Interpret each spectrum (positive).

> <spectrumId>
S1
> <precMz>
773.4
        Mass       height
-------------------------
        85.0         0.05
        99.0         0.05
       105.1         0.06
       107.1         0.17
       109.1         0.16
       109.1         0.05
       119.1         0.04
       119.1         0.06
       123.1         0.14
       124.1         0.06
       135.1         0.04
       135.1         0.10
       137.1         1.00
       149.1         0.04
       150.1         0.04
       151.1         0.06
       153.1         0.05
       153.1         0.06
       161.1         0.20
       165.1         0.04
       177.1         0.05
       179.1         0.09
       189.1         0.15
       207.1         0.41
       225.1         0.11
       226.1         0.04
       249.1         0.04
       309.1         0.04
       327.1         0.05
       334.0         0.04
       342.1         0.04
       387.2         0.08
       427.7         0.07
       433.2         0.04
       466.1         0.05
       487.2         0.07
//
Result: Tentative composition C38H61O16+. RT 2.2 min.

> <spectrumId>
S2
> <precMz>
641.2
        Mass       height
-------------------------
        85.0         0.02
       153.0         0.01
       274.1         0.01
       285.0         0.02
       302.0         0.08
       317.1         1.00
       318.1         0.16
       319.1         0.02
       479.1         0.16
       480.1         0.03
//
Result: Ion C28H33O17+, likely [M+H]+ of C28H32O17; structure open. Likely class: Flavonoids. RT 2.0 min.
Structure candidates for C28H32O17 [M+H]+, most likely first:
- 0.30 Isorhamnetin 3-gentiobioside, COc1cc(-c2oc3cc(O)cc(O)c3c(=O)c2OC2OC(COC3OC(CO)C(O)C(O)C3O)C(O)C(O)C2O)ccc1O
- 0.09 Isorhamnetin 3-sophoroside, COc1cc(-c2oc3cc(O)cc(O)c3c(=O)c2OC2OC(CO)C(O)C(O)C2OC2OC(CO)C(O)C(O)C2O)ccc1O
- 0.03 RH-Mpap, COc1cc(O)c2c(=O)c(OC3OC(CO)C(O)C(O)C3OC3OC(CO)C(O)C(O)C3O)c(-c3ccc(O)c(O)c3)oc2c1
- 0.58 none of these

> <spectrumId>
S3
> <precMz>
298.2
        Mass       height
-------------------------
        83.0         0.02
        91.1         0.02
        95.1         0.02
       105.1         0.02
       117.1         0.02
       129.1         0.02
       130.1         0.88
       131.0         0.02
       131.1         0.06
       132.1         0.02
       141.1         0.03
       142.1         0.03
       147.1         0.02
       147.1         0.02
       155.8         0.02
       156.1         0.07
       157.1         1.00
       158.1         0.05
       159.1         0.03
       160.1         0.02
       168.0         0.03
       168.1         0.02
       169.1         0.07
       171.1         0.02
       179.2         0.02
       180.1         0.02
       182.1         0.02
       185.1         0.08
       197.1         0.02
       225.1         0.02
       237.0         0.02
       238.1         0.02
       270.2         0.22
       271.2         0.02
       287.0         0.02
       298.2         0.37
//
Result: Composition C17H20N3O2+; not identified further. Likely class: Indoles and derivatives. RT 2.5 min.
Structure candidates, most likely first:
- 0.30 CC(C)CC1NC(=O)C2CC3(O)c4ccccc4NC3N2C1=O as [M+H-H2O]+
- 0.04 CC(C)CC1N=C(O)C(=Cc2c[nH]c3ccccc23)N=C1O as [M+H]+ (in silico)
- 0.66 none of these

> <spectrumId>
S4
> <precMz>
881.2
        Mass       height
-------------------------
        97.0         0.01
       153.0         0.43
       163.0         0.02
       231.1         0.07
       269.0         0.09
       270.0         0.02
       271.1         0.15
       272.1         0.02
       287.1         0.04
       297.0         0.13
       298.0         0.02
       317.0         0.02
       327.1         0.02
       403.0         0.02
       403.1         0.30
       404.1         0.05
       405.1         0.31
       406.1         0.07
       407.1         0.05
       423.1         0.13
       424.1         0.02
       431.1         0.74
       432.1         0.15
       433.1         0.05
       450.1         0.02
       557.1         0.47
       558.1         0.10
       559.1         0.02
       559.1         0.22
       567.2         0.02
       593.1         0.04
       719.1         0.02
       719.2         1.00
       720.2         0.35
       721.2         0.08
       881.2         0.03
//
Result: Tentative composition C42H41O21+. RT 2.3 min.

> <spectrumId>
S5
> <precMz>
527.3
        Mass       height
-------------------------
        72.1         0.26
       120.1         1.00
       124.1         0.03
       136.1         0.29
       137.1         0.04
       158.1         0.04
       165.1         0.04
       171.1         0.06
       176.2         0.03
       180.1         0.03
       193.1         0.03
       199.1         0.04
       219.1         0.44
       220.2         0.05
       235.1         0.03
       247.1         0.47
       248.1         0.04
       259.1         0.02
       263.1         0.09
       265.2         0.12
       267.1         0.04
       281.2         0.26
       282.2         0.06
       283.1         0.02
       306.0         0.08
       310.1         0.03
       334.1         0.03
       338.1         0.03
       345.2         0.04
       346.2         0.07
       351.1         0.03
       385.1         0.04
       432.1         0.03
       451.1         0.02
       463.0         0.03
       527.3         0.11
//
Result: [M+H]+ of C28H38N4O6; a weak lead is Val-Phe-Val-Tyr, CC(C)C(N)C(=O)NC(Cc1ccccc1)C(=O)NC(C(=O)NC(Cc1ccc(O)cc1)C(=O)O)C(C)C or something close to it. RT 2.6 min.
Structure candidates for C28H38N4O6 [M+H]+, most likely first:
- 0.30 Bilaid B, CC(C)C(NC(=O)C(N)Cc1ccccc1)C(=O)NC(C(=O)NC(Cc1ccc(O)cc1)C(=O)O)C(C)C
- 0.10 Val-Phe-Val-Tyr, CC(C)C(N)C(=O)NC(Cc1ccccc1)C(=O)NC(C(=O)NC(Cc1ccc(O)cc1)C(=O)O)C(C)C
- 0.60 none of these

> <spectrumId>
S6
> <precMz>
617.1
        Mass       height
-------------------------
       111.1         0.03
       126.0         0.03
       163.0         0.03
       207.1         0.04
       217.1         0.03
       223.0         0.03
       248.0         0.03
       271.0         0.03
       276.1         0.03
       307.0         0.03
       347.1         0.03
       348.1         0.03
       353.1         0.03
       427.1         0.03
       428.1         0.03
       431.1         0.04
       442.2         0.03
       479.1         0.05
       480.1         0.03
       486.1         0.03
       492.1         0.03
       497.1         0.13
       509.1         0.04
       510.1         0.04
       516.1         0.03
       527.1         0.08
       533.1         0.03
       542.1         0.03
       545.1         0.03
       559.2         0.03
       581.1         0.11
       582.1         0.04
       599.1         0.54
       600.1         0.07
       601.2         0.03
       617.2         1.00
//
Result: [M+Na]+ of C27H30O15; probably Vicenin 2, O=c1cc(-c2ccc(O)cc2)oc2c(C3OC(CO)C(O)C(O)C3O)c(O)c(C3OC(CO)C(O)C(O)C3O)c(O)c12 or a near isomer. RT 2.1 min.
Structure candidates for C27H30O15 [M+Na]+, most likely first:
- 0.46 Vicenin 2, O=c1cc(-c2ccc(O)cc2)oc2c(C3OC(CO)C(O)C(O)C3O)c(O)c(C3OC(CO)C(O)C(O)C3O)c(O)c12
- 0.23 O=c1c(-c2ccc(O)cc2)coc2c(C3OC(CO)C(O)C(O)C3O)c(O)c(C3OC(CO)C(O)C(O)C3O)c(O)c12
- 0.05 chrysoeriol C-hexoside-C-pentoside, COc1cc(-c2cc(=O)c3c(O)cc(O)c(C4OC(CO)C(O)C(O)C4O)c3o2)cc(C2OC(O)C(O)C2CO)c1O
- 0.04 O=c1c(C2OC(CO)C(O)C(O)C2O)c(-c2ccc(O)cc2)oc2cc(O)c(C3OC(CO)C(O)C(O)C3O)c(O)c12
- 0.03 O=c1c(C2OC(CO)C(O)C(O)C2O)c(-c2ccc(O)cc2)oc2c(C3OC(CO)C(O)C(O)C3O)c(O)cc(O)c12
- 0.19 none of these

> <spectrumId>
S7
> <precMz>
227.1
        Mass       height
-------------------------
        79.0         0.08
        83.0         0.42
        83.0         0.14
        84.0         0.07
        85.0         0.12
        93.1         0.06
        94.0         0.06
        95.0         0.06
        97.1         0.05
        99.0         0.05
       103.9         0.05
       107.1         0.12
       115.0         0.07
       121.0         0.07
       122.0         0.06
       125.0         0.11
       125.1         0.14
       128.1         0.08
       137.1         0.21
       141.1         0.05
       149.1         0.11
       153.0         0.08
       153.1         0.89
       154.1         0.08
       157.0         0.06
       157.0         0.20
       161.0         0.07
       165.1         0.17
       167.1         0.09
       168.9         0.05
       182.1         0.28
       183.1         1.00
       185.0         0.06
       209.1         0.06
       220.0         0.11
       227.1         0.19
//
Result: Tentative composition C11H15O5+. RT 2.0 min.
Structure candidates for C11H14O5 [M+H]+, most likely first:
- 0.13 Isochlamydosporol, COc1cc(=O)oc2c1C(O)OC(C)C2C
- 0.06 Tolypocladone A, COc1cc(C=CC(O)C(C)O)oc(=O)c1
- 0.03 Cc1c(O)c2c(oc1=O)C(C)(O)C(C)OC2
- 0.78 none of these

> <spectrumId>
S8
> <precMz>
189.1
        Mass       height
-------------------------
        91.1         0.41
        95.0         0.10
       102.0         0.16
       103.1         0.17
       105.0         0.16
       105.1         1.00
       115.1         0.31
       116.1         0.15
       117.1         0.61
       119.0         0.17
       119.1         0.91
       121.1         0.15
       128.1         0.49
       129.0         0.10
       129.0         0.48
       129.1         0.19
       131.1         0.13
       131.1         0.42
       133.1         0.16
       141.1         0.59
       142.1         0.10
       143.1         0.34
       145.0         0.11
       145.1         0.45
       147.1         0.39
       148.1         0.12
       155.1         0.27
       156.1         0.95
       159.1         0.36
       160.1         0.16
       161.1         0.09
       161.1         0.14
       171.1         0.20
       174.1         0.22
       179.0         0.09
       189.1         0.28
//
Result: Tentative composition C11H9O3+. RT 2.2 min.

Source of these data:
MS platform: Maxis II HD Bruker q-TOF
Run type: standard
Project: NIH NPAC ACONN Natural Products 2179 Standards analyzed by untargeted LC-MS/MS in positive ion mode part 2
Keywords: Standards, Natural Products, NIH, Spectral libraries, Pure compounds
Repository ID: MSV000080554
